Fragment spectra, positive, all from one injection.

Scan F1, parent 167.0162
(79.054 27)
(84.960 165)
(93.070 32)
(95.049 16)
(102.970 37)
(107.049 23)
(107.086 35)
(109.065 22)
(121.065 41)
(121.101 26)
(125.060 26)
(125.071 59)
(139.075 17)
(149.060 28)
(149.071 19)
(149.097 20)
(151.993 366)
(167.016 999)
Small ions: 107.049 C7H7O+, 79.054 C6H7+. No confident formula. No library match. Eluted at 2.4 min.

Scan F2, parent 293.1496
(83.049 21) (C5H7O+)
(95.049 22) (C6H7O+)
(97.065 17) (C6H9O+)
(101.060 18) (C5H9O2+)
(108.081 25) (C7H10N+)
(109.065 21) (C7H9O+)
(136.076 32) (C8H10NO+)
(154.086 22) (C8H12NO2+)
(161.096 20) (C11H13O+)
(231.113 19) (C13H15N2O2+)
(247.107 28) (C13H15N2O3+)
(247.146 40)
(263.140 22) (C14H19N2O3+)
(275.103 66)
(275.139 149) (C15H19N2O3+)
(276.121 18)
(276.232 23)
(293.150 999) (C15H21N2O4+ (precursor))
Best ion formula, uncertain: C15H21N2O4+. Eluted at 2.5 min.

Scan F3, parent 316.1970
(87.044 999) (C4H7O2+)
(89.060 38)
(102.091 295) (C5H12NO+)
(123.117 67) (C9H15+)
(131.070 61) (C6H11O3+)
(157.086 28)
(175.097 227)
(263.150 46) (C12H23O6+)
(281.106 29)
Best ion formula, uncertain: C12H30NO8+. This ion alone may not settle the call. Eluted at 2.3 min.

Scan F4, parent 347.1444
(84.045 22)
(96.044 56) (C5H6NO+)
(98.060 47) (C5H8NO+)
(102.091 132) (C5H12NO+)
(103.095 50)
(109.028 22)
(116.071 26)
(123.117 21)
(126.055 130) (C6H8NO2+)
(138.055 999) (C7H8NO2+)
(144.066 155) (C6H10NO3+)
(162.076 42) (C6H12NO4+)
(168.066 173) (C8H10NO3+)
(186.076 90) (C8H12NO4+)
(312.120 21)
Tentatively (NAM)-A, CC(=O)NC1C(O)OC(CO)C(O)C1OC(C)C(=O)NC(C)C(=O)O (C14H24N2O9, [M+H-H2O]+). Class: Organooxygen compounds. Eluted at 2.6 min.
Structure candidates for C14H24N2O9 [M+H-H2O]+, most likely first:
- (NAM)-A, CC(=O)NC1C(O)OC(CO)C(O)C1OC(C)C(=O)NC(C)C(=O)O (0.51)
- other (0.49)

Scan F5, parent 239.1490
(89.060 999) (C4H9O2+)
(105.070 25)
(119.086 28)
(133.065 27)
(133.086 405) (C6H13O3+)
(147.081 31)
(151.076 70) (C9H11O2+)
(151.097 25)
(153.066 33)
(154.074 27)
(161.096 27)
(175.075 35)
(177.114 31)
(193.084 42)
(221.093 47)
(221.130 105)
(222.113 39)
(224.053 69)
Tentatively pentaethylene glycol, OCCOCCOCCOCCOCCO (C10H22O6, [M+H]+). Class: Organooxygen compounds. Eluted at 2.6 min.
Structure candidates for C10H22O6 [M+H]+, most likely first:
- pentaethylene glycol, OCCOCCOCCOCCOCCO (0.52)
- other (0.48)

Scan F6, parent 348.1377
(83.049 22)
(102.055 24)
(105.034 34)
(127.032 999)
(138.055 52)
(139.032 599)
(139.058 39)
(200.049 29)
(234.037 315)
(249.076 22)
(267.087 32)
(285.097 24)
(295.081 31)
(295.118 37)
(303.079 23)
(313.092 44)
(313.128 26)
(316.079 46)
Formula candidates: C17H22N3O3S+ (70% of fragment height). If right, neutral C17H21N3O3S, [M+H]+. Assuming C17H22N3O3S+: fragments: 234.037 C15H8NS+, 139.032 C6H7N2S+, 138.055 C7H8NO2+, 127.032 C5H7N2S+. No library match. Eluted at 2.4 min.

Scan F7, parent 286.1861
(86.097 44)
(87.044 999) (C4H7O2+)
(89.060 27)
(131.070 188) (C6H11O3+)
(219.123 226) (C10H19O5+)
(237.133 47) (C10H21O6+)
C11H28NO7+; most likely C11H24O7 as [M+NH4]+. No structure assigned. Eluted at 2.7 min.
Structure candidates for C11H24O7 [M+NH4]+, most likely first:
- COC(O)COCCOCCOCCOCCO (0.15)
- other (0.85)

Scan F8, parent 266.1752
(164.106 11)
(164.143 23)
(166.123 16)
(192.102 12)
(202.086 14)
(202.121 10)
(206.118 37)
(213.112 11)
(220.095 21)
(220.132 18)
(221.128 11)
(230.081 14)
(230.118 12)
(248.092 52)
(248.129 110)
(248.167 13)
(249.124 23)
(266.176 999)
Best ion formula, uncertain: C15H24NO3+. Eluted at 2.6 min.

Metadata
Source given for the study: environmental samples
MS platform: Q Exactive
Study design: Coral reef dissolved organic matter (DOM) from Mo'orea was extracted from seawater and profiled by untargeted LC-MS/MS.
Setting: coral reef, Mo'orea
Material: seawater DOM (PPL extract)
Method: Q Exactive LC-MS/MS, PPL extract
Project: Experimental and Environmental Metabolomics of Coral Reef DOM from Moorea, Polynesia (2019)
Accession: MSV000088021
